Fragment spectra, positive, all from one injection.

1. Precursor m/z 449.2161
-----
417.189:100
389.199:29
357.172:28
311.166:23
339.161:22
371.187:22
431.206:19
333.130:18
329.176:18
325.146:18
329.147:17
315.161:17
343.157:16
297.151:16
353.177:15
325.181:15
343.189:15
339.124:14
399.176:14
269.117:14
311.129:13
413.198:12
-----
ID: Ion formula C24H33O8+; adduct and structure open. A better scan would help confirm this. Retention time: 499 s.

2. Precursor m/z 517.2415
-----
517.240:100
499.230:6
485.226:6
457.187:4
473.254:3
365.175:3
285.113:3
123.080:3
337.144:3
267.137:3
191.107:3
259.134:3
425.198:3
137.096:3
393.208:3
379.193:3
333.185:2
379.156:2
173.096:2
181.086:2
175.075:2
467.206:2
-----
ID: Best ion formula, uncertain: C28H37O9+. A better scan would help confirm this. Retention time: 504 s.

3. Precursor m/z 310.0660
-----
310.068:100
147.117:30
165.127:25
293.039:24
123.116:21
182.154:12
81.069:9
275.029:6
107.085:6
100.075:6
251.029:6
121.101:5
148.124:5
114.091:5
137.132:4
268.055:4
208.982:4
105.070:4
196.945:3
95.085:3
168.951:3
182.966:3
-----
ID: Candidate ion formulas, none certain: C15H17ClNO2S+, score 0.65. Assuming C15H17ClNO2S+: fragment formulas: 293.039 C15H14ClO2S+, 275.029 C15H12ClOS+, 268.055 C13H15ClNOS+, 251.029 C13H12ClOS+, 208.982 C10H6ClOS+, 182.966 C8H4ClOS+, 147.117 C11H15+, 123.116 C9H15+, 121.101 C9H13+, 114.091 C6H12NO+, 107.085 C8H11+, 105.070 C8H9+, 100.075 C5H10NO+, 95.085 C7H11+, 81.069 C6H9+. Mass differences fit NH3 to 293.039, H2O + NH3 to 275.029, C2H2O to 268.055. Retention time: 522 s.

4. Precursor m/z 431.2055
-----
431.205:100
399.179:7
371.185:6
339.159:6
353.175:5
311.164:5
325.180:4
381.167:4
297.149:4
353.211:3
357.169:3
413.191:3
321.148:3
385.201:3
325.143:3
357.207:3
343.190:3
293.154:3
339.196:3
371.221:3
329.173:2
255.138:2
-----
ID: Best ion formula, uncertain: C24H31O7+. A better scan would help confirm this. Retention time: 523 s.

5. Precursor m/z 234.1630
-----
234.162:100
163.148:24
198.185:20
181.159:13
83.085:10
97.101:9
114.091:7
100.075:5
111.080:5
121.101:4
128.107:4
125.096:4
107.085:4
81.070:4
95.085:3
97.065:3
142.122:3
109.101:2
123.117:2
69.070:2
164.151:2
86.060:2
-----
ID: Mass differences fit HCl to 198.185. Small ions: 163.148 C12H19+, 142.122 C8H16NO+, 128.107 C7H14NO+, 114.091 C6H12NO+, 100.075 C5H10NO+, 97.101 C7H13+, 86.060 C4H8NO+, 83.085 C6H11+, 69.070 C5H9+. Retention time: 527 s.

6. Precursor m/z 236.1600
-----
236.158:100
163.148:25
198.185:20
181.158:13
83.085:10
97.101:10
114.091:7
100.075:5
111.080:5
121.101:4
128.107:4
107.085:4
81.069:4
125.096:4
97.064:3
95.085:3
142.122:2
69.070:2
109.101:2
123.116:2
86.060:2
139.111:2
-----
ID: Small ions: 163.148 C12H19+, 142.122 C8H16NO+, 139.111 C9H15O+, 128.107 C7H14NO+, 125.096 C8H13O+, 123.116 C9H15+, 114.091 C6H12NO+, 111.080 C7H11O+, 109.101 C8H13+, 100.075 C5H10NO+, 97.101 C7H13+, 97.064 C6H9O+, 95.085 C7H11+, 86.060 C4H8NO+, 83.085 C6H11+, 81.069 C6H9+, 69.070 C5H9+. Retention time: 528 s.

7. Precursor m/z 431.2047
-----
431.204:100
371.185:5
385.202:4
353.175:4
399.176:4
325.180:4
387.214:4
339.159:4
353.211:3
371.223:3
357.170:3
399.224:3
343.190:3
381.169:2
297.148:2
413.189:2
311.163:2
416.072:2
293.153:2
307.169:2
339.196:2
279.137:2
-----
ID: Ion formula C24H31O7+; adduct and structure open. A better scan would help confirm this. Retention time: 533 s.
Chance of each structure for C24H30O7 [M+H]+: COC(=O)C1CC23OC2C(=O)CCC3(C)C23OC2CC2(C)C(CCC24CCC(=O)O4)C13 (16%); COC(=O)C1CC2=CC(=O)CCC2(C)C23OC2CC2(C)C(CCC24CC(O)C(=O)O4)C13 (14%); COC(=O)C1CC2=COC(=O)CCC2(C)C23OC2CC2(C)C(CCC24CCC(=O)O4)C13 (3%); COC(=O)C1C(O)C2=CC(=O)CCC2(C)C23OC2CC2(C)C(CCC24CCC(=O)O4)C13 (3%); other (64%)
Peaks: 279.137 = C19H19O2+; 293.153 = C20H21O2+; 297.148 = C19H21O3+; 307.169 = C21H23O2+; 311.163 = C20H23O3+; 325.180 = C21H25O3+; 339.159 = C21H23O4+ (C3H8O3 lost); 343.190 = C21H27O4+ (C3H4O3 lost); 371.185 = C22H27O5+ (C2H4O2 lost); 381.169 = C23H25O5+ (CH6O2 lost); 387.214 = C23H31O5+ (CO2 lost); 431.204 = C24H31O7+ (precursor)

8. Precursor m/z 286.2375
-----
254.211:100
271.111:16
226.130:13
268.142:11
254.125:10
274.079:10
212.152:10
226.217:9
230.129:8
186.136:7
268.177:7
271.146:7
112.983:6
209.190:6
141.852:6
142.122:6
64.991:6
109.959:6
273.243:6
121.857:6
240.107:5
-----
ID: Ion C16H32NO3+, likely [M+H]+ of C16H31NO3; structure open. Retention time: 543 s.
Chance of each structure for C16H31NO3 [M+H]+: methyl 6-(nonylamino)-6-oxohexanoate, CCCCCCCCCNC(=O)CCCCC(=O)OC (14%); methyl 13-(dimethylamino)-13-oxotridecanoate, COC(=O)CCCCCCCCCCCC(=O)N(C)C (9%); other (77%)
Peaks: 142.122 = C8H16NO+; 209.190 = C14H25O+ (C2H7NO2 lost); 254.211 = C15H28NO2+ (CH4O lost)

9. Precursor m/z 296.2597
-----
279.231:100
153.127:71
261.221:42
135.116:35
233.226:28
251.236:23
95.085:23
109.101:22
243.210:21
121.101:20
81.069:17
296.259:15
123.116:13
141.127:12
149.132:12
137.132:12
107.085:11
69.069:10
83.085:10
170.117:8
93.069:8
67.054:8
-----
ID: Small ions: 170.117 C9H16NO2+, 153.127 C10H17O+, 149.132 C11H17+, 141.127 C9H17O+, 137.132 C10H17+, 135.116 C10H15+, 123.116 C9H15+, 121.101 C9H13+, 109.101 C8H13+, 107.085 C8H11+, 95.085 C7H11+, 93.069 C7H9+, 83.085 C6H11+, 81.069 C6H9+, 69.069 C5H9+, 67.054 C5H7+. Retention time: 568 s.

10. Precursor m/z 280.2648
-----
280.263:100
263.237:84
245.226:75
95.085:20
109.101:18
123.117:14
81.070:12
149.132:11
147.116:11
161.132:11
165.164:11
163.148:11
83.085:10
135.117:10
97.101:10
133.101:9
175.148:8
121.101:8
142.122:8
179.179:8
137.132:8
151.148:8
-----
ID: Mass differences fit NH3 to 263.237. Small ions: 165.164 C12H21+, 163.148 C12H19+, 151.148 C11H19+, 149.132 C11H17+, 142.122 C8H16NO+, 137.132 C10H17+, 135.117 C10H15+, 123.117 C9H15+, 121.101 C9H13+, 109.101 C8H13+, 97.101 C7H13+, 95.085 C7H11+, 83.085 C6H11+, 81.070 C6H9+. Retention time: 577 s.

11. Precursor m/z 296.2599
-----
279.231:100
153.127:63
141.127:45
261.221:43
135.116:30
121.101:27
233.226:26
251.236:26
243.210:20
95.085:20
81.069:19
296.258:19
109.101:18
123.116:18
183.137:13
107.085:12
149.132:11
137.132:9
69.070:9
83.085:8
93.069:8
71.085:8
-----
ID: Small ions: 153.127 C10H17O+, 149.132 C11H17+, 141.127 C9H17O+, 137.132 C10H17+, 135.116 C10H15+, 123.116 C9H15+, 121.101 C9H13+, 109.101 C8H13+, 95.085 C7H11+, 93.069 C7H9+, 83.085 C6H11+, 81.069 C6H9+, 71.085 C5H11+, 69.070 C5H9+. Retention time: 583 s.

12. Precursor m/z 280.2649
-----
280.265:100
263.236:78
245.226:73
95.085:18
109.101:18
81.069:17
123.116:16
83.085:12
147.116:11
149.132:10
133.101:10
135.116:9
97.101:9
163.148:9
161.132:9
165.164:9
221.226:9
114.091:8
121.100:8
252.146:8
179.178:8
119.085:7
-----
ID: Small ions: 165.164 C12H21+, 163.148 C12H19+, 149.132 C11H17+, 123.116 C9H15+, 114.091 C6H12NO+, 109.101 C8H13+, 95.085 C7H11+, 83.085 C6H11+, 81.069 C6H9+. Retention time: 584 s.

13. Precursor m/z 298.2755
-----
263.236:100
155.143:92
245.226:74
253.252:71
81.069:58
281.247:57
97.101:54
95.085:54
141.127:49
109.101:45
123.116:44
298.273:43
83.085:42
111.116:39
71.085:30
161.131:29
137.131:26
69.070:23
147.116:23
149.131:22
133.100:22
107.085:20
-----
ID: Best ion formula, uncertain: C18H36NO2+. Retention time: 584 s.
Peaks: 69.070 = C5H9+; 71.085 = C5H11+; 81.069 = C6H9+; 83.085 = C6H11+; 95.085 = C7H11+; 97.101 = C7H13+; 107.085 = C8H11+; 109.101 = C8H13+; 111.116 = C8H15+; 123.116 = C9H15+; 133.100 = C10H13+; 137.131 = C10H17+; 141.127 = C9H17O+; 147.116 = C11H15+; 149.131 = C11H17+; 155.143 = C10H19O+; 245.226 = C18H29+ (2 H2O + NH3 lost); 253.252 = C17H33O+ (CH3NO lost); 263.236 = C18H31O+ (H2O + NH3 lost); 281.247 = C18H33O2+ (NH3 lost); 298.273 = C18H36NO2+ (precursor)

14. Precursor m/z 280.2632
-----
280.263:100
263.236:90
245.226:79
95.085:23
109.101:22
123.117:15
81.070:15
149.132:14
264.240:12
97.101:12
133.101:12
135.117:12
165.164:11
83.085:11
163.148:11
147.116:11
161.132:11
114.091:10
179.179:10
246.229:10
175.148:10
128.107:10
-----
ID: Tentatively the lipid FA 18:2 amide (C18H33NO, [M+H]+). Retention time: 596 s.
Peaks: 81.070 = C6H9+; 83.085 = C6H11+; 95.085 = C7H11+; 97.101 = C7H13+; 109.101 = C8H13+; 114.091 = C6H12NO+; 123.117 = C9H15+; 128.107 = C7H14NO+; 133.101 = C10H13+; 135.117 = C10H15+; 147.116 = C11H15+; 149.132 = C11H17+; 163.148 = C12H19+; 165.164 = C12H21+; 179.179 = C13H23+; 245.226 = C18H29+ (H2O + NH3 lost); 263.236 = C18H31O+ (NH3 lost); 280.263 = C18H34NO+ (precursor)

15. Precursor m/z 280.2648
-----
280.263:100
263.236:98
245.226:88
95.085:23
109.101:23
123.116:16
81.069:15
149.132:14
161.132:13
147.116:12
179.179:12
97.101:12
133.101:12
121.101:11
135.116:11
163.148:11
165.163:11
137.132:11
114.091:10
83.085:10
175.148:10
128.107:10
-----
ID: Small ions: 165.163 C12H21+, 163.148 C12H19+, 149.132 C11H17+, 137.132 C10H17+, 135.116 C10H15+, 128.107 C7H14NO+, 123.116 C9H15+, 121.101 C9H13+, 114.091 C6H12NO+, 109.101 C8H13+, 97.101 C7H13+, 95.085 C7H11+, 83.085 C6H11+, 81.069 C6H9+. Retention time: 597 s.

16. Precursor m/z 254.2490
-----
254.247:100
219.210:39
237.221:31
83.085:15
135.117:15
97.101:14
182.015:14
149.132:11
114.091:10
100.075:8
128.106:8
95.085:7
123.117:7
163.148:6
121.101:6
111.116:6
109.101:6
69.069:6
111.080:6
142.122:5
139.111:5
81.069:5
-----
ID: Mass differences fit NH3 to 237.221, H2O + NH3 to 219.210. Small ions: 142.122 C8H16NO+, 139.111 C9H15O+, 128.106 C7H14NO+, 123.117 C9H15+, 114.091 C6H12NO+, 111.116 C8H15+, 111.080 C7H11O+, 109.101 C8H13+, 100.075 C5H10NO+, 97.101 C7H13+, 95.085 C7H11+, 83.085 C6H11+, 81.069 C6H9+, 69.069 C5H9+. Retention time: 610 s.

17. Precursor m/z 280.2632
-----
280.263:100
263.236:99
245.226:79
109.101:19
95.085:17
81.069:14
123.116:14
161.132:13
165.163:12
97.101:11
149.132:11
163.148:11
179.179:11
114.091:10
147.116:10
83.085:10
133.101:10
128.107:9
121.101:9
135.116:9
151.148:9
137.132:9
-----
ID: Tentatively the lipid FA 18:2 amide (C18H33NO, [M+H]+). Retention time: 620 s.
Peaks: 81.069 = C6H9+; 83.085 = C6H11+; 95.085 = C7H11+; 97.101 = C7H13+; 109.101 = C8H13+; 114.091 = C6H12NO+; 121.101 = C9H13+; 123.116 = C9H15+; 128.107 = C7H14NO+; 133.101 = C10H13+; 135.116 = C10H15+; 137.132 = C10H17+; 147.116 = C11H15+; 149.132 = C11H17+; 151.148 = C11H19+; 163.148 = C12H19+; 165.163 = C12H21+; 179.179 = C13H23+; 245.226 = C18H29+ (H2O + NH3 lost); 263.236 = C18H31O+ (NH3 lost); 280.263 = C18H34NO+ (precursor)

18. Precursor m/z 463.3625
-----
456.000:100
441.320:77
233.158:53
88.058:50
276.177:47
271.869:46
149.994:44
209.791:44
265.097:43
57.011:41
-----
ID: Best ion formula, uncertain: C25H51O7+. A better scan would help confirm this. Retention time: 642 s.

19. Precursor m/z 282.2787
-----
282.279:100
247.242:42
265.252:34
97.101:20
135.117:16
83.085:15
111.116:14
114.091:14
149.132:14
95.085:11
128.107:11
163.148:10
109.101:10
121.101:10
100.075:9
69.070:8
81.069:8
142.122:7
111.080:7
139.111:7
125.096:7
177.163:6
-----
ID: Tentatively the lipid FA 18:1 amide (C18H35NO, [M+H]+). Retention time: 645 s.
Peaks: 69.070 = C5H9+; 81.069 = C6H9+; 83.085 = C6H11+; 95.085 = C7H11+; 97.101 = C7H13+; 100.075 = C5H10NO+; 109.101 = C8H13+; 111.080 = C7H11O+; 111.116 = C8H15+; 114.091 = C6H12NO+; 121.101 = C9H13+; 125.096 = C8H13O+; 128.107 = C7H14NO+; 135.117 = C10H15+; 139.111 = C9H15O+; 142.122 = C8H16NO+; 149.132 = C11H17+; 247.242 = C18H31+ (H2O + NH3 lost); 265.252 = C18H33O+ (NH3 lost); 282.279 = C18H36NO+ (precursor)

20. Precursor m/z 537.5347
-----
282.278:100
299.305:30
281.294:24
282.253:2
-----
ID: [M+H]+ of C34H68N2O2; probably N-[2-(hexadecanoylamino)ethyl]hexadecanamide, CCCCCCCCCCCCCCCC(=O)NCCNC(=O)CCCCCCCCCCCCCCC or a near isomer. Retention time: 657 s.
Chance of each structure for C34H68N2O2 [M+H]+: N-[2-(hexadecanoylamino)ethyl]hexadecanamide, CCCCCCCCCCCCCCCC(=O)NCCNC(=O)CCCCCCCCCCCCCCC (73%); 2-hexyl-N-[2-(2-hexyldecanoylamino)ethyl]decanamide, CCCCCCCCC(CCCCCC)C(=O)NCCNC(=O)C(CCCCCC)CCCCCCCC (4%); other (23%)
Peaks: 281.294 = C18H37N2+; 282.278 = C18H36NO+; 299.305 = C18H39N2O+

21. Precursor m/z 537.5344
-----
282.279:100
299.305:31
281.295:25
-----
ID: [M+H]+ of C34H68N2O2; probably N-[2-(hexadecanoylamino)ethyl]hexadecanamide, CCCCCCCCCCCCCCCC(=O)NCCNC(=O)CCCCCCCCCCCCCCC or a near isomer. Retention time: 660 s.
Chance of each structure for C34H68N2O2 [M+H]+: N-[2-(hexadecanoylamino)ethyl]hexadecanamide, CCCCCCCCCCCCCCCC(=O)NCCNC(=O)CCCCCCCCCCCCCCC (73%); 2-hexyl-N-[2-(2-hexyldecanoylamino)ethyl]decanamide, CCCCCCCCC(CCCCCC)C(=O)NCCNC(=O)C(CCCCCC)CCCCCCCC (4%); other (23%)
Peaks: 281.295 = C18H37N2+; 282.279 = C18H36NO+; 299.305 = C18H39N2O+

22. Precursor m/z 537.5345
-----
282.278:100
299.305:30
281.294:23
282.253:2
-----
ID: [M+H]+ of C34H68N2O2; probably N-[2-(hexadecanoylamino)ethyl]hexadecanamide, CCCCCCCCCCCCCCCC(=O)NCCNC(=O)CCCCCCCCCCCCCCC or a near isomer. Class: Fatty Acyls. Retention time: 673 s.
Chance of each structure for C34H68N2O2 [M+H]+: N-[2-(hexadecanoylamino)ethyl]hexadecanamide, CCCCCCCCCCCCCCCC(=O)NCCNC(=O)CCCCCCCCCCCCCCC (73%); 2-hexyl-N-[2-(2-hexyldecanoylamino)ethyl]decanamide, CCCCCCCCC(CCCCCC)C(=O)NCCNC(=O)C(CCCCCC)CCCCCCCC (4%); other (23%)
Peaks: 281.294 = C18H37N2+; 282.278 = C18H36NO+; 299.305 = C18H39N2O+

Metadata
Source given for the study: environmental samples
Instrument: Q Exactive
Study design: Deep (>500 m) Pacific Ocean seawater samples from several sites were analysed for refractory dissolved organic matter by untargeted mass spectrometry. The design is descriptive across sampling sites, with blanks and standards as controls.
Material: deep seawater dissolved organic matter
Setting: Eastern Tropical North Pacific, deep water (>500 m)
Study: Refractory Dissolved Organic Matter Project - Lab
MassIVE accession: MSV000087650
